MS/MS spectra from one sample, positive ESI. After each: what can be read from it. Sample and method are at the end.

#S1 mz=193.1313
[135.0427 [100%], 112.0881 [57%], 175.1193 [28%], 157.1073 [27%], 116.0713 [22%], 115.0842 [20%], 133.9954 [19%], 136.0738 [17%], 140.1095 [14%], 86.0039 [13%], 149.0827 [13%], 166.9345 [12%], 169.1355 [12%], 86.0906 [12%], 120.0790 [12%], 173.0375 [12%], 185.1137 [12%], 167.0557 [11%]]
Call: Neutral losses: C6H6 to 115.0842. Low-mass fragments fit 116.0713 C5H10NO2+. tR 1.5 min.

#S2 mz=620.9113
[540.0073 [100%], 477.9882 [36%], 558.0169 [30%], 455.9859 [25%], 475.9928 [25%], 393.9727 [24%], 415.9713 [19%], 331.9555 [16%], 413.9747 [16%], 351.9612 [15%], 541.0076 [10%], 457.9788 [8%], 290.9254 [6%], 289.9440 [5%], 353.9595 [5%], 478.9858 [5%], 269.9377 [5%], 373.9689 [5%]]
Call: Likely inorganic or metal-containing ion. tR 4.2 min.

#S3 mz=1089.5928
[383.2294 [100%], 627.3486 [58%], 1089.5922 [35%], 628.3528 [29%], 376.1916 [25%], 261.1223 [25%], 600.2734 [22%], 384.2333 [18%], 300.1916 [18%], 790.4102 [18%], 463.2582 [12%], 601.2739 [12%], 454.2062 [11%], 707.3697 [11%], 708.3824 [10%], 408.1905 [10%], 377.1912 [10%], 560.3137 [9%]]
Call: Likely formula C55H80N10O13 ([M+H]+, ion C55H81N10O13+). tR 3.4 min.
Peak formulas, by exact mass: 261.1223 = C14H17N2O3+; 1089.5922 = precursor

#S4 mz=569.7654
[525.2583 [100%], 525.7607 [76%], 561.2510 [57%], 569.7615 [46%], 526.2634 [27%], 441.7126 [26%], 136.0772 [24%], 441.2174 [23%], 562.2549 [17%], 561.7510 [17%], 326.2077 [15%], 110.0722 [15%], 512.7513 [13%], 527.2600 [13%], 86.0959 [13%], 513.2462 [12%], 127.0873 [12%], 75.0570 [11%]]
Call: Low-mass fragments fit 127.0873 C6H11N2O+, 86.0959 C5H12N+. tR 2.9 min.

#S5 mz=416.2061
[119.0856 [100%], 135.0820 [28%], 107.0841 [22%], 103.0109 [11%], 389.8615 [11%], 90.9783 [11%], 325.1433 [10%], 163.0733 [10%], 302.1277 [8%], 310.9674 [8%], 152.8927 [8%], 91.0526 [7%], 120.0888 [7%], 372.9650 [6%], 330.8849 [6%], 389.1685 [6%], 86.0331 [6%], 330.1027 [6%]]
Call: Best ion formula, uncertain: C23H30NO6+. tR 5.6 min.
Peak formulas, by exact mass: 119.0856 = C9H11+; 325.1433 = C20H21O4+ (loss of C3H9NO2)

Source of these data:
Species: Cutibacterium acnes
Mass spectrometer: maXis
Extract: methanol
Time: 72 h anaerobic incubation
Material: bacterial culture
Method: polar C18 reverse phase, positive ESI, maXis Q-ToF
Strain: Propionibacterium acnes HL027PA1
Medium: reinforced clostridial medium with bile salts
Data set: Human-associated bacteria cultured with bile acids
